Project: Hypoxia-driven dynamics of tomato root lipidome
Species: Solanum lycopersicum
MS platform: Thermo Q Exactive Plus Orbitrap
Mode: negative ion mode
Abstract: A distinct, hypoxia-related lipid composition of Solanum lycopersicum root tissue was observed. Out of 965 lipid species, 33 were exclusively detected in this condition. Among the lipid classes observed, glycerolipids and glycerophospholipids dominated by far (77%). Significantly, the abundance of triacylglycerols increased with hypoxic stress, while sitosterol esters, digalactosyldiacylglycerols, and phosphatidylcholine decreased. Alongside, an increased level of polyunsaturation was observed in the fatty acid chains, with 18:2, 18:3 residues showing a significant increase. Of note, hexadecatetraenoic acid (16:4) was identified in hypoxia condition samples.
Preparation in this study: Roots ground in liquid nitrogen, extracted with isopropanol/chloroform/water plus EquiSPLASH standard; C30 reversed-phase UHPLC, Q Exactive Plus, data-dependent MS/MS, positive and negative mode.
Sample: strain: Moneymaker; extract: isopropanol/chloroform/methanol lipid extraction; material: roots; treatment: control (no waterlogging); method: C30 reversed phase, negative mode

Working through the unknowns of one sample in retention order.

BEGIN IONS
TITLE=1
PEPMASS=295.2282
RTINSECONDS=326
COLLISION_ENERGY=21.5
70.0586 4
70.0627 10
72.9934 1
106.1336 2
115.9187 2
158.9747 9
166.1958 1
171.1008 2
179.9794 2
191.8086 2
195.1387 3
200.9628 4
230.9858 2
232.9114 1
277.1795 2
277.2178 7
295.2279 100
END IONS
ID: Ion formula probably C18H31O3-.

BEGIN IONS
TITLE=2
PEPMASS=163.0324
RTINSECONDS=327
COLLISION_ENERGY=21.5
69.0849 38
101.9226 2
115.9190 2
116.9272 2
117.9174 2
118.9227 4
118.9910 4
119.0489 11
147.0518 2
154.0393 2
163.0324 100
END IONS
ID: Reads as inorganic or metal-containing ion. This scan alone may not settle the call. Confidence 0.78.

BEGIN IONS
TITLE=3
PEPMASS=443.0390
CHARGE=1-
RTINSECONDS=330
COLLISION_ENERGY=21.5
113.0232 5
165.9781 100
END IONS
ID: Reads as inorganic or metal-containing ion. Confidence 0.65.

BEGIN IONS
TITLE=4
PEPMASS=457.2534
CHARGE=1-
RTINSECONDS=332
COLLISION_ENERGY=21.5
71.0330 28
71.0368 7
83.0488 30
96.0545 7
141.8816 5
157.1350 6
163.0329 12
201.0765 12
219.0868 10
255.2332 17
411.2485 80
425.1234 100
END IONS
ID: Neutral losses: CH2O2 to 411.2485.

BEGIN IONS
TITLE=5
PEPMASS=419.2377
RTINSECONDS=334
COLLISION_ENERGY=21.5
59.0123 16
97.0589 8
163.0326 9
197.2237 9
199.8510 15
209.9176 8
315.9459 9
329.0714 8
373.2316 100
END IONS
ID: Neutral losses: CH2O2 to 373.2316. Formula candidates: C23H35N2O3S- (score 0.26, explains 28%).

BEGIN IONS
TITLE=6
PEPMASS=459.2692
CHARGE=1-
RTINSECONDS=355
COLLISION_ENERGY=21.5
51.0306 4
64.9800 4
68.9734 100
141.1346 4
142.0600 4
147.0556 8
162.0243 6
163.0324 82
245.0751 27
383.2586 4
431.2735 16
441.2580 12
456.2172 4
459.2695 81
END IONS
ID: Neutral losses: H2O to 441.2580, CO to 431.2735.

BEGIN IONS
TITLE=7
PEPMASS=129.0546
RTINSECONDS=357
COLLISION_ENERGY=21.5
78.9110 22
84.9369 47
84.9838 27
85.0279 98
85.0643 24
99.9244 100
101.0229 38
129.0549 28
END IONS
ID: Neutral losses: C2H4 to 101.0229. The spectrum may be mixed.

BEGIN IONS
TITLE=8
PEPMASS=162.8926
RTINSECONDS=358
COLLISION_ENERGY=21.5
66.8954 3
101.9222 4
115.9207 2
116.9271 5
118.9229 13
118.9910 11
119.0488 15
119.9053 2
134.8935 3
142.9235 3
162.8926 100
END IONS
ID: Reads as inorganic or metal-containing ion. This scan alone may not settle the call. Confidence 0.78. The spectrum may be mixed.

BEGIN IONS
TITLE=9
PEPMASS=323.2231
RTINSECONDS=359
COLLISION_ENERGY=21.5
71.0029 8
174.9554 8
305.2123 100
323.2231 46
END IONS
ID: Ion formula C19H31O4-; adduct and structure open. This scan alone may not settle the call. Confidence 0.98.
Annotated peaks: 323.2231: C19H31O4- (precursor); 305.2123: C19H29O3- (loss of H2O)

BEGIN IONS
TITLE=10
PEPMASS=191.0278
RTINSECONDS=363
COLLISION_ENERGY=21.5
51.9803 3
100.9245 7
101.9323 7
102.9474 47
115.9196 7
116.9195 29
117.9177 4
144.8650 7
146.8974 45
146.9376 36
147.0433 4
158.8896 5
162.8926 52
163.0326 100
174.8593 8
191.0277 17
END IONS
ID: Reads as inorganic or metal-containing ion. Confidence 0.80. The spectrum may be mixed.

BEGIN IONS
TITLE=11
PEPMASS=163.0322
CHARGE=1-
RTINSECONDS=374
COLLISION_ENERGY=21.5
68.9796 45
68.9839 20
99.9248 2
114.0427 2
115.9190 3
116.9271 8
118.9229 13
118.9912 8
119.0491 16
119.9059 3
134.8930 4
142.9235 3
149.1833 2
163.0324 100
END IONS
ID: Reads as inorganic or metal-containing ion. This scan alone may not settle the call. Confidence 0.78. The spectrum may be mixed.

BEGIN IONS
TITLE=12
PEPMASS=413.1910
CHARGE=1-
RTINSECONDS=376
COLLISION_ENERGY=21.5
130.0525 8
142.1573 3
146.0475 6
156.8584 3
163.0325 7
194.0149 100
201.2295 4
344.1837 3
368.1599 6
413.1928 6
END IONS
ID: Ion C23H29N2O3S-, likely [M-H]- of C23H30N2O3S; structure open. Confidence 0.71.
Annotated peaks: 413.1928: C23H29N2O3S- (precursor); 194.0149: C8H6N2O2S-•
Possible structures for C23H30N2O3S [M-H]- (probability): Cc1ccc2nc(S(=O)(=O)Cc3cc(C(C)(C)C)c(O)c(C(C)(C)C)c3)[nH]c2c1 (in silico) (0.15); none of these (0.85)

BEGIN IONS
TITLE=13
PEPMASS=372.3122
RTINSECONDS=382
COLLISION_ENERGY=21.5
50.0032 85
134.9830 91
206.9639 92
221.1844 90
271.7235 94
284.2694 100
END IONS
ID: Ion formula probably C21H42NO4-. Some main peaks are unassigned, so the spectrum may be mixed.

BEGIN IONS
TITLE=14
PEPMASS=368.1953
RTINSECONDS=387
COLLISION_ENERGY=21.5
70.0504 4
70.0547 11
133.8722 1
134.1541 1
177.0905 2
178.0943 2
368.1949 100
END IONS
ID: Ion formula probably C23H27O4-. The selected precursor is its M+1 isotope peak.

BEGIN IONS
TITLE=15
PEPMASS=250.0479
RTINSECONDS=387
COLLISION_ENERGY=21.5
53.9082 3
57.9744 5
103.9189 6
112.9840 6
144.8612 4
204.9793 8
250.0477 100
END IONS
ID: Reads as inorganic or metal-containing ion. Confidence 0.80. The spectrum may be mixed.

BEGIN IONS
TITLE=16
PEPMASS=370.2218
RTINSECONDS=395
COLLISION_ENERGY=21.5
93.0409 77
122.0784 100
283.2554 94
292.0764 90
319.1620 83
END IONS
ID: Ion formula probably C22H29N2O3-. The selected precursor is its M+1 isotope peak.

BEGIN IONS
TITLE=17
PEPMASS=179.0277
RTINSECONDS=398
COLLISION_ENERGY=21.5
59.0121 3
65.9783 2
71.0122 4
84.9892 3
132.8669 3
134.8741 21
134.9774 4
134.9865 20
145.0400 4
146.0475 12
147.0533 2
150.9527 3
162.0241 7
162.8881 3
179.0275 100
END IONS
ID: Neutral losses: H2S to 145.0400.

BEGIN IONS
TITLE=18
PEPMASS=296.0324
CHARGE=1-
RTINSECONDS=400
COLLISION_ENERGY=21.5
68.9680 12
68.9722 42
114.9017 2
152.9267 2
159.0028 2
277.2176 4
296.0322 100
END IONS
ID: Reads as inorganic or metal-containing ion. Confidence 0.65.

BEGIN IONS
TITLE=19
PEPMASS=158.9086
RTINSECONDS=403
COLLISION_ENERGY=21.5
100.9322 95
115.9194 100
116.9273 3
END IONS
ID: Reads as inorganic or metal-containing ion. Confidence 0.80. The spectrum may be mixed.

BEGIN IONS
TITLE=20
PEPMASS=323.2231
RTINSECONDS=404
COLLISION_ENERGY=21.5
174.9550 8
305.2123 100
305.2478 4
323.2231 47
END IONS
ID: Ion formula C19H31O4-; adduct and structure open. This scan alone may not settle the call. Confidence 0.98.
Annotated peaks: 323.2231: C19H31O4- (precursor); 305.2123: C19H29O3- (loss of H2O)

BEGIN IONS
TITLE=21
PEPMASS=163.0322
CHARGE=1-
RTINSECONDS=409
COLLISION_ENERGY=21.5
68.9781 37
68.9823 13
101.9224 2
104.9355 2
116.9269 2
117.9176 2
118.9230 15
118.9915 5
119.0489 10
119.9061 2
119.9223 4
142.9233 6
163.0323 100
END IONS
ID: Reads as inorganic or metal-containing ion. Confidence 0.80. The spectrum may be mixed.

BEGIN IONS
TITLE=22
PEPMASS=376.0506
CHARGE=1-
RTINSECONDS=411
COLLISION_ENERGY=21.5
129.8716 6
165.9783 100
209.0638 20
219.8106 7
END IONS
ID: Reads as inorganic or metal-containing ion. Confidence 0.65.

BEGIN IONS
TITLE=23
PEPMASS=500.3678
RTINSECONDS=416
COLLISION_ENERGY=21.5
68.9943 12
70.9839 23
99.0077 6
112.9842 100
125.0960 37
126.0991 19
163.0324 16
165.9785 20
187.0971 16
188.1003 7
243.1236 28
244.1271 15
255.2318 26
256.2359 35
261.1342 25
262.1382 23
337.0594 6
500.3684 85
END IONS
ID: Ion formula C28H51O7-; adduct and structure open. The selected precursor is its M+1 isotope peak.

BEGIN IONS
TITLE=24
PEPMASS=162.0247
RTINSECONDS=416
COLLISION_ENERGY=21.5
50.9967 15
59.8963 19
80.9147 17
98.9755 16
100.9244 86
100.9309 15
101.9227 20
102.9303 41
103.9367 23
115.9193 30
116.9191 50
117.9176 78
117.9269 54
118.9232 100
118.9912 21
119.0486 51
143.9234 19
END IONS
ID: Reads as inorganic or metal-containing ion. Confidence 0.80. The spectrum may be mixed.

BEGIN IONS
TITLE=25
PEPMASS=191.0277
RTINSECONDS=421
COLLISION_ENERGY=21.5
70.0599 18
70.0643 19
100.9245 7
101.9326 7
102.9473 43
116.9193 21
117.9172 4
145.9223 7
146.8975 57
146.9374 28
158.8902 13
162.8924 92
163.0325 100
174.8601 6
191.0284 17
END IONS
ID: Reads as inorganic or metal-containing ion. Confidence 0.80. The spectrum may be mixed.
